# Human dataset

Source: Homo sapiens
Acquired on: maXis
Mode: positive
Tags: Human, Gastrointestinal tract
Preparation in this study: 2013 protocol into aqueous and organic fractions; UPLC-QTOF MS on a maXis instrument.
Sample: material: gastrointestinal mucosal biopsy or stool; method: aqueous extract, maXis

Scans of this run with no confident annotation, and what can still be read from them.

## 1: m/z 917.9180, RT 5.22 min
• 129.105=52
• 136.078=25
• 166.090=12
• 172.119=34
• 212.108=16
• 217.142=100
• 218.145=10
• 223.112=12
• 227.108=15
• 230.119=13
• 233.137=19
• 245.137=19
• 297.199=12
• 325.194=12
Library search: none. No confident formula.

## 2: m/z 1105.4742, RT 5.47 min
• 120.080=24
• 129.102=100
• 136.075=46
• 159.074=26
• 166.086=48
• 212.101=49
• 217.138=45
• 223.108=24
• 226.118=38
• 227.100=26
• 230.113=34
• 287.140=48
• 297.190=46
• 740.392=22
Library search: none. No confident formula. Fragments with one fitting formula: 120.080 C8H10N+.

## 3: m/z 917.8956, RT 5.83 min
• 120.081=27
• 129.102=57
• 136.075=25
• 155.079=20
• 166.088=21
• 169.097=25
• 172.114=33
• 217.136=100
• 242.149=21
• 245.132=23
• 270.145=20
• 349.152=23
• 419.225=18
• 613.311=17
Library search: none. No confident formula. Fragments with one fitting formula: 120.081 C8H10N+.

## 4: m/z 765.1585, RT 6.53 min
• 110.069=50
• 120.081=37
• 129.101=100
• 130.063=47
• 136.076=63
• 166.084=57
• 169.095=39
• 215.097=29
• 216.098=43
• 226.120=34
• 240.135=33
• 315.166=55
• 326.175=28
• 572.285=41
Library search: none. No confident formula. Fragments with one fitting formula: 136.076 C8H10NO+, 120.081 C8H10N+.

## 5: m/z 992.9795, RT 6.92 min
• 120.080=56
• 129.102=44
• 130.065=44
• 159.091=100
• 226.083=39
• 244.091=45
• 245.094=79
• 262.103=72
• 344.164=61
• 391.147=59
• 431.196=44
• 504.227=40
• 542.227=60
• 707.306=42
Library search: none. No confident formula. Fragments with one fitting formula: 130.065 C9H8N+.

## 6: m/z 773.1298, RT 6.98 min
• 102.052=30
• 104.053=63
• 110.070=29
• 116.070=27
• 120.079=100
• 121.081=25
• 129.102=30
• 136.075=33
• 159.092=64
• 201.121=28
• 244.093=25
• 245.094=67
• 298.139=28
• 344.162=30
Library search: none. No confident formula. Fragments with one fitting formula: 116.070 C5H10NO2+.

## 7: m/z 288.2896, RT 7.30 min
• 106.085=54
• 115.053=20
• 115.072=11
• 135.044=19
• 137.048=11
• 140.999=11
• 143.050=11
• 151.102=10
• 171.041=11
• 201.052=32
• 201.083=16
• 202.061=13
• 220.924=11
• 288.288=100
Best ion formula, uncertain: C17H38NO2+.

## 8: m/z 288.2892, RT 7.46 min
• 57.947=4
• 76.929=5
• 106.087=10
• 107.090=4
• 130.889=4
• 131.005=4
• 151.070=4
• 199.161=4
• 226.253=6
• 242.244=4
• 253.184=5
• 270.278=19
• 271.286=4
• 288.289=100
Best ion formula, uncertain: C17H38NO2+.

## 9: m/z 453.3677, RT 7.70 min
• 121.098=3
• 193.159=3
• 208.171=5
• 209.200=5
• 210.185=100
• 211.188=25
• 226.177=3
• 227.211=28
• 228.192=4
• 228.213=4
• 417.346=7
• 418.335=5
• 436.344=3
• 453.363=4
Best ion formula, uncertain: C26H49N2O4+. A better scan would help confirm this. Estimated probability 0.83.
Peaks:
- 209.200 = C13H25N2+
- 210.185 = C13H24NO+
- 227.211 = C13H27N2O+
- 417.346 = C26H45N2O2+ loss of 2 H2O
- 453.363 = C26H49N2O4+ precursor

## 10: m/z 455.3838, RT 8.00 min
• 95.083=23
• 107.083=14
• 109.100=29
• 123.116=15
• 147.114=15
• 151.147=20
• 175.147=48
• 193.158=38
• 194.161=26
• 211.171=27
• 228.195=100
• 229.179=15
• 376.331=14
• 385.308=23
The ion at 228.195 would be the monomer if this is a proton-bound dimer. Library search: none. No confident formula. Fragments with one fitting formula: 151.147 C11H19+, 123.116 C9H15+.

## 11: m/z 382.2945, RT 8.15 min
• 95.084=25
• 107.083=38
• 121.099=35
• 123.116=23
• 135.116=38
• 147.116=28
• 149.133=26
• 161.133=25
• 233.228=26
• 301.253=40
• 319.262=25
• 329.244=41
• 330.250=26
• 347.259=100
Best ion formula, uncertain: C22H40NO4+.

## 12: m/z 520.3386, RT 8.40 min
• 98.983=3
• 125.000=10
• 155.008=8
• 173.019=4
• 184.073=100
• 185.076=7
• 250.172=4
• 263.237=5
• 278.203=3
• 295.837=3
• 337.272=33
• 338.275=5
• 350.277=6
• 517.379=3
Likely formula C26H50NO7P ([M+H]+, ion C26H51NO7P+). Class: Glycerophospholipids. Estimated probability 0.99.
Peaks:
- 125.000 = C2H6O4P+
- 184.073 = C5H15NO4P+
- 263.237 = C18H31O+
- 337.272 = C21H37O3+ loss of C5H14NO4P

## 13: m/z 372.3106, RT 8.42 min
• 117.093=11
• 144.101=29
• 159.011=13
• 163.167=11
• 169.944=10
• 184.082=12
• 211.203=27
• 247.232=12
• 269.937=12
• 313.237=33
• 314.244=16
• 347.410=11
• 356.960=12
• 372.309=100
Best ion formula, uncertain: C21H42NO4+.

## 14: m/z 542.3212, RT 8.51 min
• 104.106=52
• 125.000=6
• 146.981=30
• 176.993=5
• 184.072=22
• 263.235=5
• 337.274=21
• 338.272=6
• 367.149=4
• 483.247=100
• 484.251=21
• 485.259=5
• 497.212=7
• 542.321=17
Likely formula C26H50NO7P ([M+Na]+, ion C26H50NNaO7P+). Class: Glycerophospholipids. Estimated probability 0.95.
Peaks:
- 104.106 = C5H14NO+
- 146.981 = C2H5NaO4P+
- 337.274 = C21H37O3+
- 483.247 = C23H41NaO7P+ loss of C3H9N
- 485.259 = C23H43NaO7P+ loss of C3H7N
- 542.321 = C26H50NNaO7P+ precursor

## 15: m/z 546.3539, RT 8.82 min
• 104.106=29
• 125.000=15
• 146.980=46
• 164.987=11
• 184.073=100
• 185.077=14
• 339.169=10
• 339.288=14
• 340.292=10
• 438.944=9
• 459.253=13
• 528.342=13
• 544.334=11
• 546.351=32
Likely the lipid LPC 20:3 (C28H52NO7P, [M+H]+). Estimated probability 0.78.
Peaks:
- 104.106 = C5H14NO+
- 125.000 = C2H6O4P+
- 184.073 = C5H15NO4P+
- 339.288 = C21H39O3+
- 528.342 = C28H51NO6P+ loss of H2O
- 546.351 = C28H53NO7P+ precursor

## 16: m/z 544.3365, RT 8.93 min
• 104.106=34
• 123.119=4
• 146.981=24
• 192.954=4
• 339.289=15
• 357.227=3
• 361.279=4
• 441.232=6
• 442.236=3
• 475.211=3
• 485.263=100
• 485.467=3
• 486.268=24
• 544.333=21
Likely formula C26H52NO7P ([M+Na]+, ion C26H52NNaO7P+). Class: Glycerophospholipids. Estimated probability 0.94.
Peaks:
- 104.106 = C5H14NO+
- 146.981 = C2H5NaO4P+
- 339.289 = C21H39O3+
- 441.232 = C21H39NaO6P+ loss of C5H13NO
- 485.263 = C23H43NaO7P+ loss of C3H9N
- 544.333 = C26H52NNaO7P+ precursor

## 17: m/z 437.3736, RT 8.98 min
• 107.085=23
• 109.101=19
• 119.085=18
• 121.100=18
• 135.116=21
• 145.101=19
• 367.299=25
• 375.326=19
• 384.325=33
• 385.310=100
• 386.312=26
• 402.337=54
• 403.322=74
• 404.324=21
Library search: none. Formula candidates: C26H49N2O3+ (71% of fragment height). The first would be C26H48N2O3 as [M+H]+. Under C26H49N2O3+: peaks explained: 402.337 C26H44NO2+, 384.325 C26H42NO+, 375.326 C25H43O2+, 145.101 C11H13+, 135.116 C10H15+, 121.100 C9H13+, 119.085 C9H11+, 109.101 C8H13+, 107.085 C8H11+. Mass differences fit H2O + NH3 to 402.337.

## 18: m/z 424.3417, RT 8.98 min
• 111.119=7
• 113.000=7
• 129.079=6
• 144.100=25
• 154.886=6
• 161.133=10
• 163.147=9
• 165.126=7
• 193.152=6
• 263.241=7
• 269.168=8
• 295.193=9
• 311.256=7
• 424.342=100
Best ion formula, uncertain: C25H46NO4+. Estimated probability 0.65.
Peaks:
- 144.100 = C7H14NO2+
- 161.133 = C12H17+
- 163.147 = C12H19+
- 165.126 = C11H17O+
- 311.256 = C19H35O3+ loss of C6H11NO
- 424.342 = C25H46NO4+ precursor

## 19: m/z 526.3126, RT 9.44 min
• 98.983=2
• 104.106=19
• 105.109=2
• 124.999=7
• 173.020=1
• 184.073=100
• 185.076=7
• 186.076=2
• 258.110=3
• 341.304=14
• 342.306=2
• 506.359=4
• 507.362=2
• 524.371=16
Likely the lipid LPS 18:0 (C24H48NO9P, [M+H]+). Estimated probability 0.78.
Peaks:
- 104.106 = C5H14NO+
- 124.999 = C2H6O4P+
- 184.073 = C5H15NO4P+
- 341.304 = C21H41O3+ loss of C3H8NO6P

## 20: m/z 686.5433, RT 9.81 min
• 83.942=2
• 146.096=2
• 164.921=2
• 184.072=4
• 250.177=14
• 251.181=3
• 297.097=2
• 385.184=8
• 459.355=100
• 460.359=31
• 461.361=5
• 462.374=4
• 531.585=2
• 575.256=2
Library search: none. Formula candidates: C39H77NO6P+ (72% of fragment height).

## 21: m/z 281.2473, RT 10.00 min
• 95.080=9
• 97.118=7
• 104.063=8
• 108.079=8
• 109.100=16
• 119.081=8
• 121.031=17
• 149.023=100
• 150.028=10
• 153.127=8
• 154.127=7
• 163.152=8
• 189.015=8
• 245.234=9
Best ion formula, uncertain: C18H33O2+. Some main peaks are unassigned, so the spectrum may be mixed.

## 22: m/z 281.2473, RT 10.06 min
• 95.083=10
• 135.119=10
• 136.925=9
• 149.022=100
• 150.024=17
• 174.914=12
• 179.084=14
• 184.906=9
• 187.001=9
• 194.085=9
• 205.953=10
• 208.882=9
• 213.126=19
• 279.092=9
Best ion formula, uncertain: C18H33O2+. Some main peaks are unassigned, so the spectrum may be mixed.

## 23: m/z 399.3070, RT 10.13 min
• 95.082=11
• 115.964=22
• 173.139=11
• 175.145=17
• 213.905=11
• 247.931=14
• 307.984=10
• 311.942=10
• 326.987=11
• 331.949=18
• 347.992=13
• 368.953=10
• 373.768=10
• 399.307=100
Best ion formula, uncertain: C21H44NaO5+. This ion alone may not settle the call.

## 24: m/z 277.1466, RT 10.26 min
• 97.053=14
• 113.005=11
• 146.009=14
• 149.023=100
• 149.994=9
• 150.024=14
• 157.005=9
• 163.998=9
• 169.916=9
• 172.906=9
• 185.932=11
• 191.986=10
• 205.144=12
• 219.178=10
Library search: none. No confident formula.

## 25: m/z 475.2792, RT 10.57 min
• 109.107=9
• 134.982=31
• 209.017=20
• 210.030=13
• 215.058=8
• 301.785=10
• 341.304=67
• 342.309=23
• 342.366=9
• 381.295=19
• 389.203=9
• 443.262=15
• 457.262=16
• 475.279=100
Tentatively CCCCCCCCCCCCCCCCCC(=O)OCC(O)COP(=O)(O)OC or a related isomer (C22H45O7P, [M+Na]+). Class: Glycerophospholipids. Estimated probability 0.67.
Peaks:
- 134.982 = CH5NaO4P+
- 209.017 = C4H11NaO6P+
- 341.304 = C21H41O3+ loss of CH4NaO4P
- 381.295 = C21H42NaO4+ loss of CH3O3P
- 475.279 = C22H45NaO7P+ precursor
Candidates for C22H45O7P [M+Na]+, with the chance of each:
- 0.67 CCCCCCCCCCCCCCCCCC(=O)OCC(O)COP(=O)(O)OC
- 0.33 not listed

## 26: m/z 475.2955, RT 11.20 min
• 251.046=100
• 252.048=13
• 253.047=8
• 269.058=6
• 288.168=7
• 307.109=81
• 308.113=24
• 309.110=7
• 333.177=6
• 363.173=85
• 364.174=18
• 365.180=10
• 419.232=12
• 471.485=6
Likely formula C28H43O4P ([M+H]+, ion C28H44O4P+). Class: Organic phosphoric acids and derivatives. Estimated probability 0.85.
Peaks:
- 307.109 = C16H20O4P+ loss of C12H24
- 363.173 = C20H28O4P+ loss of C8H16
- 419.232 = C24H36O4P+ loss of C4H8
Candidates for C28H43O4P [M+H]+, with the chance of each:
- 0.39 bis(2,4-ditert-butylphenyl) hydrogen phosphate, CC(C)(C)c1ccc(OP(=O)(O)Oc2ccc(C(C)(C)C)cc2C(C)(C)C)c(C(C)(C)C)c1
- 0.61 not listed

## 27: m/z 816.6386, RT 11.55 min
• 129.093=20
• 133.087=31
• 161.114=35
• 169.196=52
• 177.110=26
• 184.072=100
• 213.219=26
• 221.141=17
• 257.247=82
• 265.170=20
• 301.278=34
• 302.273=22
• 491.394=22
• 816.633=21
Tentatively the lipid PC 38:1 (C46H90NO8P, [M+H]+). A better scan would help confirm this. Estimated probability 0.67.
Peaks:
- 184.072 = C5H15NO4P+
- 213.219 = C14H29O+
- 257.247 = C16H33O2+

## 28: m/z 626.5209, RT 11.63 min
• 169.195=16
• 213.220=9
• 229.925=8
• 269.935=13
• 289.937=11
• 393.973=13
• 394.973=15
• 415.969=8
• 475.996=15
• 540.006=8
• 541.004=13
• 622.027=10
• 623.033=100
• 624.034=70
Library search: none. No confident formula. Fragments with one fitting formula: 169.195 C12H25+.

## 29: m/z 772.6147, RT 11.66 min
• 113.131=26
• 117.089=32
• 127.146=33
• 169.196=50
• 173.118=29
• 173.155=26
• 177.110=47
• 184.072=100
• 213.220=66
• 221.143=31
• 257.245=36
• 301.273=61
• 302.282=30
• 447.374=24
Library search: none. No confident formula. Fragments with one fitting formula: 169.196 C12H25+, 127.146 C9H19+, 113.131 C8H17+.
